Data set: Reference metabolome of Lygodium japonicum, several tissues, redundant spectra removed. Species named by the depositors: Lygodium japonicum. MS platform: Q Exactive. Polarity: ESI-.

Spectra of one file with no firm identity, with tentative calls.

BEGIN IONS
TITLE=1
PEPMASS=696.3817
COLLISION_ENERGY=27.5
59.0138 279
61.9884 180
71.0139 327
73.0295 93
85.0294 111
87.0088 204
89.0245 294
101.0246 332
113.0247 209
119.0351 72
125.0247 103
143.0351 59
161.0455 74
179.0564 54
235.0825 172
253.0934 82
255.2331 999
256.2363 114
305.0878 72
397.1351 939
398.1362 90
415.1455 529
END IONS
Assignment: By mass alone: 125.0247 C6H5O3-, 119.0351 C4H7O4-, 113.0247 C5H5O3-, 101.0246 C4H5O3-, 89.0245 C3H5O3-, 87.0088 C3H3O3-, 85.0294 C4H5O2-, 73.0295 C3H5O2-, 71.0139 C3H3O2-, 59.0138 C2H3O2-. Often a marker: 113.0247 (hexuronic acid or hexose fragment), 89.0245 (lactate); isomers are possible.

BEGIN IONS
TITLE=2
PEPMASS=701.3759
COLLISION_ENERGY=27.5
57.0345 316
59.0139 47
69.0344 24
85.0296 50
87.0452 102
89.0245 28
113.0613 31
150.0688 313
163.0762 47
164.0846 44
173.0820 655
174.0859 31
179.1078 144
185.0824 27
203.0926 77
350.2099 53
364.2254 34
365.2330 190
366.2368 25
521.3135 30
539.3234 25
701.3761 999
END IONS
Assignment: Ion C35H57O14-, likely [M-H]- of C35H58O14; structure open. Confidence 0.79.
Annotated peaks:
  701.3761 = C35H57O14- (precursor)
  521.3135 = C29H45O8- loss of C6H12O6
  203.0926 = C9H15O5-
  185.0824 = C9H13O4-
  179.1078 = C11H15O2-
  173.0820 = C8H13O4-
  163.0762 = C10H11O2-
  150.0688 = C9H10O2-•
  113.0613 = C6H9O2-
  89.0245 = C3H5O3-
  87.0452 = C4H7O2-
  85.0296 = C4H5O2-
  59.0139 = C2H3O2-
  57.0345 = C3H5O-

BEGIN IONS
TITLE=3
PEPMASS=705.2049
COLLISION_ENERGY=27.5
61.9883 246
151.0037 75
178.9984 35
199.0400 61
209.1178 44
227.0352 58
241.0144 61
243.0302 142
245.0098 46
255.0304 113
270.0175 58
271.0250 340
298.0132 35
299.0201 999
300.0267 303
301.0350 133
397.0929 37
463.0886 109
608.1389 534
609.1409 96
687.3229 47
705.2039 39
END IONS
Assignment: Best ion formula, uncertain: C33H37O17-. Confidence 0.60.
Annotated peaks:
  705.2039 = C33H37O17- (precursor)
  608.1389 = C27H28O16-•
  463.0886 = C21H19O12-
  243.0302 = C13H7O5-
  227.0352 = C13H7O4-
  199.0400 = C12H7O3-

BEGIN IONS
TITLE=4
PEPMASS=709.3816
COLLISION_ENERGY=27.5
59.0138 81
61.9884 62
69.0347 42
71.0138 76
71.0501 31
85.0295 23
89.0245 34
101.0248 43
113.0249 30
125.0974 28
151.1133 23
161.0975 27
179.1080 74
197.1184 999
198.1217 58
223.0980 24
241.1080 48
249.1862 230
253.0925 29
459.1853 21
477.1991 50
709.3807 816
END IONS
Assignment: Ion C37H57O13-, likely [M-H]- of C37H58O13; structure open. Confidence 0.83.
Annotated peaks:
  709.3807 = C37H57O13- (precursor)
  477.1991 = C21H33O12-
  249.1862 = C16H25O2-
  241.1080 = C12H17O5-
  197.1184 = C11H17O3-
  179.1080 = C11H15O2-
  101.0248 = C4H5O3-
  71.0138 = C3H3O2-
  69.0347 = C4H5O-
  59.0138 = C2H3O2-

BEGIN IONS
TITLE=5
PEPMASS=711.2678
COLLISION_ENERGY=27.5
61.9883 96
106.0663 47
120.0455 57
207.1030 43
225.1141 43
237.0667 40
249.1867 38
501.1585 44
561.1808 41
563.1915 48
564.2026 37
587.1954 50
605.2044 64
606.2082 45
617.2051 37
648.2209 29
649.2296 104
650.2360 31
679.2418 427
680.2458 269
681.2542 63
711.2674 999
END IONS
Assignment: Losses from the precursor: CH4O to 679.2418. By mass alone: 106.0663 C7H8N-.

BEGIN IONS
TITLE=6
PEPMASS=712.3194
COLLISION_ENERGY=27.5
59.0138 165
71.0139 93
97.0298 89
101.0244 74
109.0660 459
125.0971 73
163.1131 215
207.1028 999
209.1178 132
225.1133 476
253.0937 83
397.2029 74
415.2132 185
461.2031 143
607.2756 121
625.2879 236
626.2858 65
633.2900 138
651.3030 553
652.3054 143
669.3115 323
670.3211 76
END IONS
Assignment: By mass alone: 163.1131 C11H15O-, 125.0971 C8H13O-, 109.0660 C7H9O-, 101.0244 C4H5O3-, 97.0298 C5H5O2-, 71.0139 C3H3O2-, 59.0138 C2H3O2-.

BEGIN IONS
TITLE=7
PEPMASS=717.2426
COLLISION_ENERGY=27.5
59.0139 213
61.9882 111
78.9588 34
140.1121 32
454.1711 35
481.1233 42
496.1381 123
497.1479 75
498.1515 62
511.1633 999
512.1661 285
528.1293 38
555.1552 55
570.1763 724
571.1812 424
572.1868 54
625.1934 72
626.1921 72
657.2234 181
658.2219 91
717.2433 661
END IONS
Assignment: Losses from the precursor: C2H4O2 to 657.2234. By mass alone: 59.0139 C2H3O2-.

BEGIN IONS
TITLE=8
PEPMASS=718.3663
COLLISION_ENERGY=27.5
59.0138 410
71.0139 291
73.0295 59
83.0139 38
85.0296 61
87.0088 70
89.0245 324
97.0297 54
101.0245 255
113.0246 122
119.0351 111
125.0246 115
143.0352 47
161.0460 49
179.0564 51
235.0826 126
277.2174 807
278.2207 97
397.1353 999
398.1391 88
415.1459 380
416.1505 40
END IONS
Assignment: Candidate ion formulas, none certain: C34H56NO15- (score 0.87, explains 93%). Assuming C34H56NO15-: peaks explained: 415.1459 C15H27O13-, 397.1353 C15H25O12-, 277.2174 C18H29O2-, 235.0826 C9H15O7-, 179.0564 C6H11O6-, 161.0460 C6H9O5-, 143.0352 C6H7O4-, 125.0246 C6H5O3-, 119.0351 C4H7O4-, 113.0246 C5H5O3-, 101.0245 C4H5O3-, 97.0297 C5H5O2-, 89.0245 C3H5O3-, 87.0088 C3H3O3-, 85.0296 C4H5O2-, 73.0295 C3H5O2-, 71.0139 C3H3O2-, 59.0138 C2H3O2-.

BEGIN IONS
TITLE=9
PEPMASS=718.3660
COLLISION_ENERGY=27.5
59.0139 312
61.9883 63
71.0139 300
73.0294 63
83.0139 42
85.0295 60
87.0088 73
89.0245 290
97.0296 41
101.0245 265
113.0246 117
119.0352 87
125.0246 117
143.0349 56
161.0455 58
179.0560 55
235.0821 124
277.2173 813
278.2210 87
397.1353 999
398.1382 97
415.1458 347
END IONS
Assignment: Candidate ion formulas, none certain: C34H56NO15- (score 0.89, explains 93%). Assuming C34H56NO15-: fragment formulas: 415.1458 C15H27O13-, 397.1353 C15H25O12-, 277.2173 C18H29O2-, 235.0821 C9H15O7-, 179.0560 C6H11O6-, 161.0455 C6H9O5-, 143.0349 C6H7O4-, 125.0246 C6H5O3-, 119.0352 C4H7O4-, 113.0246 C5H5O3-, 101.0245 C4H5O3-, 97.0296 C5H5O2-, 89.0245 C3H5O3-, 87.0088 C3H3O3-, 85.0295 C4H5O2-, 83.0139 C4H3O2-, 73.0294 C3H5O2-, 71.0139 C3H3O2-, 59.0139 C2H3O2-.

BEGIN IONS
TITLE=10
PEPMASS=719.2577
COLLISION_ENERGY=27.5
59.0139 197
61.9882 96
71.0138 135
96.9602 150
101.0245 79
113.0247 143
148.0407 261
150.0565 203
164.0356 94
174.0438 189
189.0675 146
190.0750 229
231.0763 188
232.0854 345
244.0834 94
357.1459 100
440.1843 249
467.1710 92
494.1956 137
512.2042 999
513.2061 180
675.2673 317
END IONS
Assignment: Candidate ion formulas, none certain: C36H39N4O12- (score 0.13, explains 91%). By mass alone: 113.0247 C5H5O3-, 101.0245 C4H5O3-, 71.0138 C3H3O2-, 59.0139 C2H3O2-.

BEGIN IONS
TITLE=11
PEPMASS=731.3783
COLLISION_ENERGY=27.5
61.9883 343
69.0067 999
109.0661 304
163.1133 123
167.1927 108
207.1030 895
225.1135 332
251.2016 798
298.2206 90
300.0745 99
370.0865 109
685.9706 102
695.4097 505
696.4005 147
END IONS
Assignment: By mass alone: 163.1133 C11H15O-, 109.0661 C7H9O-.

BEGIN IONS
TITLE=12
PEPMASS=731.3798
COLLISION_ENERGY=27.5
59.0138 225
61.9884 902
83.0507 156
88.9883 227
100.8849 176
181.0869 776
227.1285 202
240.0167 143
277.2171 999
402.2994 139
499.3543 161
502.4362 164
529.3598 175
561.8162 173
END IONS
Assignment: By mass alone: 83.0507 C5H7O-, 59.0138 C2H3O2-.

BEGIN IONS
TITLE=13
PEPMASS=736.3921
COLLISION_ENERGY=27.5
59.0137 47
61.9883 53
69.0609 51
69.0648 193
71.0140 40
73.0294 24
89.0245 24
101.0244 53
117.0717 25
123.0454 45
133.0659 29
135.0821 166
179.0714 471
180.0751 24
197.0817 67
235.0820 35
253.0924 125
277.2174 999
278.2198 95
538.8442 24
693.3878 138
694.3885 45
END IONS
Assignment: Losses from the precursor: HNCO to 693.3878. By mass alone: 135.0821 C9H11O-, 101.0244 C4H5O3-.

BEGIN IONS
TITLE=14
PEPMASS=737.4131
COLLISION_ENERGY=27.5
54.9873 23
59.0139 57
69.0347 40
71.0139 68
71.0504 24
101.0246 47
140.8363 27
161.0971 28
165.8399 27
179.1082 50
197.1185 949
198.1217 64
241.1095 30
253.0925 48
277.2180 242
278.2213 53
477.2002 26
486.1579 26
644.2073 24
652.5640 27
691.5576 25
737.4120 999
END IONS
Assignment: Ion C39H61O13-, likely [M-H]- of C39H62O13; structure open. Confidence 0.75.
Annotated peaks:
  737.4120 = C39H61O13- (precursor)
  277.2180 = C18H29O2-
  197.1185 = C11H17O3-
  179.1082 = C11H15O2-
  101.0246 = C4H5O3-
  71.0139 = C3H3O2-
  69.0347 = C4H5O-
  59.0139 = C2H3O2-

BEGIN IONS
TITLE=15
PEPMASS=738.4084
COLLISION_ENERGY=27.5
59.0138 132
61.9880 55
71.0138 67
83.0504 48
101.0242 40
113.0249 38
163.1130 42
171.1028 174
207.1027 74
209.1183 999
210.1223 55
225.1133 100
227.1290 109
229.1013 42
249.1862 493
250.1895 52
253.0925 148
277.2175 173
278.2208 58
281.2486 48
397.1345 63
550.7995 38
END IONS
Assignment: By mass alone: 171.1028 C9H15O3-, 71.0138 C3H3O2-, 59.0138 C2H3O2-.
